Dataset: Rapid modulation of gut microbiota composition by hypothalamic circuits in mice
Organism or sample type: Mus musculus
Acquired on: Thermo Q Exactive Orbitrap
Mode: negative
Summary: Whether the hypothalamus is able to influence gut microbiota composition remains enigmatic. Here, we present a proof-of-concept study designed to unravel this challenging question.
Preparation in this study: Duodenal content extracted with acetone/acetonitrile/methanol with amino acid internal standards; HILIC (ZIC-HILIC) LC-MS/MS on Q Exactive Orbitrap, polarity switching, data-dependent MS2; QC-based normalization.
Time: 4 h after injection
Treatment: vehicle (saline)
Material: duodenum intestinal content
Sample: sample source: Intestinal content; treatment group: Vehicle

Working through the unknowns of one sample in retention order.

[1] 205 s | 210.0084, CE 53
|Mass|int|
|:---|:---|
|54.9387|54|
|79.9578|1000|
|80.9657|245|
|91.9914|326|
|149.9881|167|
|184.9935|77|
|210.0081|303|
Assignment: Reads as inorganic or metal-containing ion. A better scan would help confirm this.

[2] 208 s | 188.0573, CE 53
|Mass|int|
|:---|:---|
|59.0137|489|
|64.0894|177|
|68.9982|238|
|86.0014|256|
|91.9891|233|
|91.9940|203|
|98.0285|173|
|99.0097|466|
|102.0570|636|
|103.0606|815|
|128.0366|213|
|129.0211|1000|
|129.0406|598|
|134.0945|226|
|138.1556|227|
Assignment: Losses from the precursor: C2H4O2 to 128.0366, C3H2O3 to 102.0570, C5H7NO3 to 59.0137. Low-mass fragments fit 59.0137 C2H3O2-.

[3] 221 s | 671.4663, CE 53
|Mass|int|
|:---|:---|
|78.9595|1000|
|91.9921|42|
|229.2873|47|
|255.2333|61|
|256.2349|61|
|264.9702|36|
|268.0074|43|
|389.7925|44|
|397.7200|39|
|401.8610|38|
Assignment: Likely formula C37H69O8P ([M-H]-, ion C37H68O8P-).
Assigned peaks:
  m/z 255.2333 C16H31O2-
  m/z 78.9595 O3P-

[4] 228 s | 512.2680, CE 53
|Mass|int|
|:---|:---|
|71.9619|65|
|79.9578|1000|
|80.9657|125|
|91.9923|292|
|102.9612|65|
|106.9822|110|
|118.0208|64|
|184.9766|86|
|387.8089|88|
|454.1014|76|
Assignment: Likely formula C26H43NO7S ([M-H]-, ion C26H42NO7S-). A better scan would help confirm this.
Candidates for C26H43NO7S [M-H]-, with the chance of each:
  CC(C=CC(=O)NCCS(=O)(=O)O)C1CCC2C3C(O)C(O)C4CC(O)CCC4(C)C3CCC12C: 12%
  CC(CCC(=O)NCCS(=O)(=O)O)C1CCC2C3C(O)C=C4CC(O)CCC4(C)C3CC(O)C12C (in silico): 3%
  other: 85%
Assigned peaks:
  m/z 184.9766 C3H5O7S-
  m/z 80.9657 HO3S-

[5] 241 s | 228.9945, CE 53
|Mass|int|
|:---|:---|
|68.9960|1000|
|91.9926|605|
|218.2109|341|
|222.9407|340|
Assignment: The ion is C4H3F6O4-. A better scan would help confirm this.
Assigned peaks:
  m/z 68.9960 CF3-

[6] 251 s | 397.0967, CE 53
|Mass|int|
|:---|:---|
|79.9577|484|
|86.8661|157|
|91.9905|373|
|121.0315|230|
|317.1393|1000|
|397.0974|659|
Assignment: Losses from the precursor: SO3 to 317.1393. Candidate ion formulas, none certain: C18H21O8S-, score 0.15.

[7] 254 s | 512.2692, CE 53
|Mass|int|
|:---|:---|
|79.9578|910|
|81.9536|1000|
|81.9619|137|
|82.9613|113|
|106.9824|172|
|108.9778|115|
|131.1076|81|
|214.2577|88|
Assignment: Likely formula C26H43NO7S ([M-H]-, ion C26H42NO7S-). Much of the strong signal is not assigned to this ion.

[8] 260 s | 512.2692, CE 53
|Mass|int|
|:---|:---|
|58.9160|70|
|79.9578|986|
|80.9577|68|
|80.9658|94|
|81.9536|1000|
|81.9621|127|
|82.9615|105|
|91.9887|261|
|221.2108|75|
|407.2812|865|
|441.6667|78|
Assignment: Likely formula C26H43NO7S ([M-H]-, ion C26H42NO7S-). Class: Steroids and steroid derivatives. A better scan would help confirm this.
Candidates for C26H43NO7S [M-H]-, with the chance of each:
  CC(C=CC(=O)NCCS(=O)(=O)O)C1CCC2C3C(O)C(O)C4CC(O)CCC4(C)C3CCC12C: 12%
  CC(CCC(=O)NCCS(=O)(=O)O)C1CCC2C3C(O)C=C4CC(O)CCC4(C)C3CC(O)C12C (in silico): 3%
  other: 85%
Assigned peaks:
  m/z 407.2812 C24H39O5-
  m/z 80.9658 HO3S-

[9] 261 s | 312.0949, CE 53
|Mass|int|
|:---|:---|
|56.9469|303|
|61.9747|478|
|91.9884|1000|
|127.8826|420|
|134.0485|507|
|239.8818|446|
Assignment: The ion is C11H14N5O6-. A better scan would help confirm this. Much of the strong signal is not assigned to this ion.

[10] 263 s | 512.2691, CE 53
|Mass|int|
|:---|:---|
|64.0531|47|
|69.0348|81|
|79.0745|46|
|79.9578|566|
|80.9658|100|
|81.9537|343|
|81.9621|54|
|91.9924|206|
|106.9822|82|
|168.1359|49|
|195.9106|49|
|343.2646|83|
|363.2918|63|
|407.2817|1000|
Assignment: Ion formula probably C26H42NO7S-.
Candidates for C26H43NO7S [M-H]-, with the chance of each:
  CC(CCC(=O)O)C1CCC2C3C(O)CC4CC(OC(=O)NS(C)=O)CCC4(C)C3CC(O)C12C (in silico): 13%
  other: 87%
Assigned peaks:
  m/z 407.2817 C24H39O5-
  m/z 363.2918 C23H39O3-
  m/z 343.2646 C23H35O2-
  m/z 80.9658 HO3S-
  m/z 69.0348 C4H5O-

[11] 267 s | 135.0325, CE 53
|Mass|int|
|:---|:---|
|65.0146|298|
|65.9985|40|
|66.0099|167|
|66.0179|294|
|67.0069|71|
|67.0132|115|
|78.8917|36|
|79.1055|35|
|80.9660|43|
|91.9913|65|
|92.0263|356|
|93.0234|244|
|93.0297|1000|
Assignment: Ion formula probably C5H3N4O-. Much of the strong signal is not assigned to this ion.

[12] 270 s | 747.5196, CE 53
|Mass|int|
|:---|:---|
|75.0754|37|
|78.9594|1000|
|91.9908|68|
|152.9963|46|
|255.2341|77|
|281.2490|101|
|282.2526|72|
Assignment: Probably PA 36:1, C39H75O8P, as [M+HCOO]-. A better scan would help confirm this.
Assigned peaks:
  m/z 281.2490 C18H33O2-
  m/z 255.2341 C16H31O2-
  m/z 152.9963 C3H6O5P-
  m/z 78.9594 O3P-

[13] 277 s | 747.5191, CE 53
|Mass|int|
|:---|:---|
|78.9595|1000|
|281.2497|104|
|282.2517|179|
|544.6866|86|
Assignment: Probably PA 36:1, C39H75O8P, as [M+HCOO]-. A better scan would help confirm this.
Assigned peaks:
  m/z 281.2497 C18H33O2-
  m/z 78.9595 O3P-

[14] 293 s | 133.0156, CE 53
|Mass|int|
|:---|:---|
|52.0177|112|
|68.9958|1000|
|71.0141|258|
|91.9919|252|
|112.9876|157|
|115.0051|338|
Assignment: Losses from the precursor: H2O to 115.0051. Low-mass fragments fit 71.0141 C3H3O2-. The spectrum may be mixed.

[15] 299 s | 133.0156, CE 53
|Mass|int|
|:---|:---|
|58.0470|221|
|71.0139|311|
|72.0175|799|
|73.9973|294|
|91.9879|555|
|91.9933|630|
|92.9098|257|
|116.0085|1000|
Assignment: Ion formula probably C5HN4O-. A better scan would help confirm this. Much of the strong signal is not assigned to this ion.

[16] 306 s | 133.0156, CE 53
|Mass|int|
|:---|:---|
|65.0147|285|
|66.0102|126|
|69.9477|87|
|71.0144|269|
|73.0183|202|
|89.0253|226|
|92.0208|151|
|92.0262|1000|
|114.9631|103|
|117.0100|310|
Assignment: Ion formula probably C5HN4O-. Much of the strong signal is not assigned to this ion.

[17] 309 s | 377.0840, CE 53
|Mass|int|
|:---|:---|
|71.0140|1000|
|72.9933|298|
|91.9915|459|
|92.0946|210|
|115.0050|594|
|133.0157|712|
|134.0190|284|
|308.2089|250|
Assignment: Low-mass fragments fit 72.9933 C2HO3-, 71.0140 C3H3O2-.

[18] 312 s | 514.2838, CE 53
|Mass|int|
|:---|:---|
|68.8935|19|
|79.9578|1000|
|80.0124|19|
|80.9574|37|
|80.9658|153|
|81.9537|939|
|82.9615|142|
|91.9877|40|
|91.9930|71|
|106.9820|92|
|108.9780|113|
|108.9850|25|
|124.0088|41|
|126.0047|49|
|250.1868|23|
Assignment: [M-H]- of C26H45NO7S; probably Taurocholic acid, CC(CCC(=O)NCCS(=O)(=O)O)C1CCC2C3C(O)CC4CC(O)CCC4(C)C3CC(O)C12C or a near isomer.
Candidates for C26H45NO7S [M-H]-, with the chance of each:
  taurohyocholic acid, CC(CCC(=O)NCCS(=O)(=O)O)C1CCC2C3C(O)C(O)C4CC(O)CCC4(C)C3CCC12C: 7%
  Taurocholic acid, CC(CCC(=O)NCCS(=O)(=O)O)C1CCC2C3C(O)CC4CC(O)CCC4(C)C3CC(O)C12C: 6%
  CC(CCC(=O)NCCS(=O)(=O)O)C1CCC2C3(O)CCC4CC(O)CCC4(C)C3CC(O)C12C: 4%
  other: 83%
Assigned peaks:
  m/z 126.0047 CH4NO6-
  m/z 108.9780 CHO6-
  m/z 80.9658 HO3S-

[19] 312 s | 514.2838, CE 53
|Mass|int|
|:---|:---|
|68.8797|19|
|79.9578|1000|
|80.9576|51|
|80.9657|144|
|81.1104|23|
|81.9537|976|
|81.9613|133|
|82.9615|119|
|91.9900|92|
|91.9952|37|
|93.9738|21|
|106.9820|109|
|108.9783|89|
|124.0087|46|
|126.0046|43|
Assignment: [M-H]- of C26H45NO7S; probably Taurocholic acid, CC(CCC(=O)NCCS(=O)(=O)O)C1CCC2C3C(O)CC4CC(O)CCC4(C)C3CC(O)C12C or a near isomer.

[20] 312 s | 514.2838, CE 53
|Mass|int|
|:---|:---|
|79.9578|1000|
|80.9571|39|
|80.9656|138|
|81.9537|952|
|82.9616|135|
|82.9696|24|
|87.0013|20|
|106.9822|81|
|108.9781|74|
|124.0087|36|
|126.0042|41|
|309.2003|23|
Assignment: [M-H]- of C26H45NO7S; probably Taurocholic acid, CC(CCC(=O)NCCS(=O)(=O)O)C1CCC2C3C(O)CC4CC(O)CCC4(C)C3CC(O)C12C or a near isomer.
Candidates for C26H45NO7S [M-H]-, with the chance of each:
  taurohyocholic acid, CC(CCC(=O)NCCS(=O)(=O)O)C1CCC2C3C(O)C(O)C4CC(O)CCC4(C)C3CCC12C: 7%
  Taurocholic acid, CC(CCC(=O)NCCS(=O)(=O)O)C1CCC2C3C(O)CC4CC(O)CCC4(C)C3CC(O)C12C: 6%
  CC(CCC(=O)NCCS(=O)(=O)O)C1CCC2C3(O)CCC4CC(O)CCC4(C)C3CC(O)C12C: 4%
  other: 83%
Assigned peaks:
  m/z 126.0042 CH4NO6-
  m/z 108.9781 CHO6-
  m/z 80.9656 HO3S-

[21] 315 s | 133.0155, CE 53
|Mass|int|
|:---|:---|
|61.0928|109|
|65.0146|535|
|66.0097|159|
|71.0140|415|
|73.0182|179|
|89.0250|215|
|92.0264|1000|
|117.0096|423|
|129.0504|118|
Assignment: Ion formula probably C5HN4O-. Much of the strong signal is not assigned to this ion.

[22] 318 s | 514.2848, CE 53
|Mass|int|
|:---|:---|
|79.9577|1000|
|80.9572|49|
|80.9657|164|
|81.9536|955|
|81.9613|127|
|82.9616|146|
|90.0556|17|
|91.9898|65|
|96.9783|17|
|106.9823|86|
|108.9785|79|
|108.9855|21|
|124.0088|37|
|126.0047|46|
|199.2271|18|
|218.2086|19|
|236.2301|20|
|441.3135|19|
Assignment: [M-H]- of C26H45NO7S; probably Taurocholic acid, CC(CCC(=O)NCCS(=O)(=O)O)C1CCC2C3C(O)CC4CC(O)CCC4(C)C3CC(O)C12C or a near isomer. Much of the strong signal is not assigned to this ion.

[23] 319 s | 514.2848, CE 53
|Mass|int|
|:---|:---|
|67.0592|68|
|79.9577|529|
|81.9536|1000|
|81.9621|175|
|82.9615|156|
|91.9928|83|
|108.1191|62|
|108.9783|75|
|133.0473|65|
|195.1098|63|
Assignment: Ion formula probably C26H44NO7S-. Much of the strong signal is not assigned to this ion.

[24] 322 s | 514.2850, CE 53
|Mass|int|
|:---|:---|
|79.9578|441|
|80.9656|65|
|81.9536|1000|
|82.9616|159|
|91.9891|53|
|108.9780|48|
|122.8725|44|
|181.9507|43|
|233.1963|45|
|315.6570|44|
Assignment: Ion formula probably C26H44NO7S-. Much of the strong signal is not assigned to this ion.

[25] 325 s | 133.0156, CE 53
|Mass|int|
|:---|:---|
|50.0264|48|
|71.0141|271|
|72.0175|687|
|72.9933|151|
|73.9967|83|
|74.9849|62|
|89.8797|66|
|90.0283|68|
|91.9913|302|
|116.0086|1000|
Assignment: Ion formula probably C5HN4O-. A better scan would help confirm this. Much of the strong signal is not assigned to this ion.
